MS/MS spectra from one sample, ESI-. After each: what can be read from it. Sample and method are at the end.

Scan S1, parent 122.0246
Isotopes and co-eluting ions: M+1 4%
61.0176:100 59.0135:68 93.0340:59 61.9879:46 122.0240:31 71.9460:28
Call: Ion formula probably C6H4NO2-. This scan alone may not settle the call. Observed at 238 s. Energy setting: 35.

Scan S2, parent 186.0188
133.0152:100 150.0418:77[C5H4N5O- (loss of HCl)] 97.0654:32 98.0687:21 66.0092:13 73.9666:13 136.1097:13 79.9894:12
Call: [M+Cl]- of C5H5N5O; best candidate, uncertain: guanine, Nc1nc(O)c2[nH]cnc2n1. Observed at 238 s. Energy setting: 35.
Possible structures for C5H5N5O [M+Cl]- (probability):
guanine, Nc1nc(O)c2[nH]cnc2n1: 0.57
something else: 0.43

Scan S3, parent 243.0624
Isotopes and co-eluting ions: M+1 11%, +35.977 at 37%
59.0135:100[C2H3O2-] 153.0300:17[C6H5N2O3- (loss of C3H6O3)] 92.9275:5 110.0241:4 94.9246:4 140.0345:3 170.1537:2 225.2304:2
Call: [M-H]- of C9H12N2O6; best candidate, uncertain: Pseudouridine, O=c1[nH]cc(C2OC(CO)C(O)C2O)c(=O)[nH]1. Observed at 239 s. Energy setting: 35.
Possible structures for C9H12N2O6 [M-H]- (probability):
Pseudouridine, O=c1[nH]cc(C2OC(CO)C(O)C2O)c(=O)[nH]1: 0.60
O=c1cc(C2OC(CO)C(O)C2O)[nH]c(=O)[nH]1: 0.04
something else: 0.36

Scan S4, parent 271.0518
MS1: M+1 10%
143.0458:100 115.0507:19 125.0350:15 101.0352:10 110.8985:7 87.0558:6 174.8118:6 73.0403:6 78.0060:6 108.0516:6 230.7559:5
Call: C8H14ClN2O6-; most likely C8H14N2O6 as [M+Cl]-. No structure assigned. The selected precursor is its M+2 isotope peak. Observed at 239 s. Energy setting: 35.

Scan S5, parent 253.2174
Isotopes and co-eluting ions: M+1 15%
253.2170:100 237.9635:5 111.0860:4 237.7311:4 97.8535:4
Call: Ion formula probably C16H29O2-. Observed at 239 s. Energy setting: 35.

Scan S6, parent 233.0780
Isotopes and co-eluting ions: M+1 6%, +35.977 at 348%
143.0459:100[C5H7N2O3- (loss of C3H6O3)] 115.0508:42[C4H7N2O2-] 125.0351:38[C5H5N2O2-] 87.0559:33[C3H7N2O-] 161.0601:28 59.0134:23[C2H3O2-] 133.0151:20 150.0416:20 162.0687:17 153.1375:15 188.9691:14 188.9592:13 158.0352:13
Call: Composition C8H13N2O6-; not identified further. This scan alone may not settle the call. Observed at 240 s. Energy setting: 35.

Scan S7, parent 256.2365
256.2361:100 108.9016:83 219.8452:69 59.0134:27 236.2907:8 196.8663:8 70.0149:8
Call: Composition C16H31O2-; not identified further. The selected precursor is its M+1 isotope peak. The spectrum may be mixed. Observed at 240 s. Energy setting: 35.

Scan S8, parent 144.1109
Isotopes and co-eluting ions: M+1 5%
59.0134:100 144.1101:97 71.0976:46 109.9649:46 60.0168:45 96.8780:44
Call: Composition C8H15O2-; not identified further. The selected precursor is its M+1 isotope peak. Observed at 240 s. Energy setting: 35.

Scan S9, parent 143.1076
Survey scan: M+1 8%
59.0135:100[C2H3O2- (loss of C6H12)] 143.1073:37[C8H15O2- (precursor)]
Call: C8H15O2-; most likely C8H16O2 as [M-H]-. No structure assigned. Observed at 241 s. Energy setting: 35.
Possible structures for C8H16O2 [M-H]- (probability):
Hexyl acetate, CCCCCCOC(C)=O: 0.25
something else: 0.75

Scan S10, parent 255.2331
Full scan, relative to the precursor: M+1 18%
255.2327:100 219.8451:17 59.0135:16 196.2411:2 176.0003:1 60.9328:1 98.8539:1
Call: Ion formula probably C16H31O2-. Observed at 241 s. Energy setting: 35.

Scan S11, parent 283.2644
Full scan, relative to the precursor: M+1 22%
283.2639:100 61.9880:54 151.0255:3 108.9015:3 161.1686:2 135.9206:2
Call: Ion formula probably C18H35O2-. This scan alone may not settle the call. Observed at 241 s. Energy setting: 35.

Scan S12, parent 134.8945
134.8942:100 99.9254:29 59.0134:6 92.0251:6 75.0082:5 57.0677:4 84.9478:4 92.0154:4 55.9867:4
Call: No formula scored well. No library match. Observed at 242 s. Energy setting: 35.

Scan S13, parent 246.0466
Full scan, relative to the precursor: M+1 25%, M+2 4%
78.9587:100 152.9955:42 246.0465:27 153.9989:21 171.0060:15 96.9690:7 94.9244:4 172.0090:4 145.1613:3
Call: [M-H]- of C6H15O8P; best candidate, uncertain: glycero-3-phospho-(1'-glycerol), O=P(O)(OCC(O)CO)OCC(O)CO. The selected precursor is its M+1 isotope peak. Observed at 242 s. Energy setting: 35.

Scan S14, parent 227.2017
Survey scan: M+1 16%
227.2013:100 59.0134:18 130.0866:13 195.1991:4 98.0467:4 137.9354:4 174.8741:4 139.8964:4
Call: C14H27O2-; most likely C14H28O2 as [M-H]-. No structure assigned. Observed at 242 s. Energy setting: 35.

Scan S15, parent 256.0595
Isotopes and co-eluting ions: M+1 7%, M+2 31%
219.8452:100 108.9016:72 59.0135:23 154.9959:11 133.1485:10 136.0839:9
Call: Reads as inorganic or metal-containing ion. Observed at 242 s. Energy setting: 35.

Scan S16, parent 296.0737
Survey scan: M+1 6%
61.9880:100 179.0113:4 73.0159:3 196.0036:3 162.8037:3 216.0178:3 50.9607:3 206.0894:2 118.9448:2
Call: Candidate ion formulas, none certain: C8H14N3O9-, score 0.55. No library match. Observed at 242 s. Energy setting: 35.

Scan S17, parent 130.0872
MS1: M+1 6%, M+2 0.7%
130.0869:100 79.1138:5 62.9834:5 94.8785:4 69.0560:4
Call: Composition C6H12NO2-; not identified further. This scan alone may not settle the call. Observed at 243 s. Energy setting: 35.

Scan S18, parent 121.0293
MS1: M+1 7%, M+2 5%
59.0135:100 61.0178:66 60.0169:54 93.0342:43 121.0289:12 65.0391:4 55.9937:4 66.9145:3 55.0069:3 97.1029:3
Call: C7H5O2-; most likely C7H6O2 as [M-H]-. No structure assigned. Observed at 243 s. Energy setting: 35.

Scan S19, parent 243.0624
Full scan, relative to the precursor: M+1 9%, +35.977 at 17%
59.0135:100[C2H3O2-] 153.0303:21[C6H5N2O3- (loss of C3H6O3)] 94.9246:4 183.0402:4 92.9274:3 68.9513:2 138.1509:2
Call: [M-H]- of C9H12N2O6; best candidate, uncertain: Pseudouridine, O=c1[nH]cc(C2OC(CO)C(O)C2O)c(=O)[nH]1. Observed at 244 s. Energy setting: 35.
Possible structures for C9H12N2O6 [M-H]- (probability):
Pseudouridine, O=c1[nH]cc(C2OC(CO)C(O)C2O)c(=O)[nH]1: 0.60
O=c1cc(C2OC(CO)C(O)C2O)[nH]c(=O)[nH]1: 0.04
something else: 0.36

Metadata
Source: Vibrio cholerae
MS platform: Thermo Fusion Orbitrap
Study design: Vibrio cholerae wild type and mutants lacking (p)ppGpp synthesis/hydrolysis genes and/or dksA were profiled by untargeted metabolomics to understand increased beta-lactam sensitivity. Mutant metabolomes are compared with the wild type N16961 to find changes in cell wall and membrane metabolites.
Strain: N16961 background
Material: bacterial cells
Method: hilic neg
Title: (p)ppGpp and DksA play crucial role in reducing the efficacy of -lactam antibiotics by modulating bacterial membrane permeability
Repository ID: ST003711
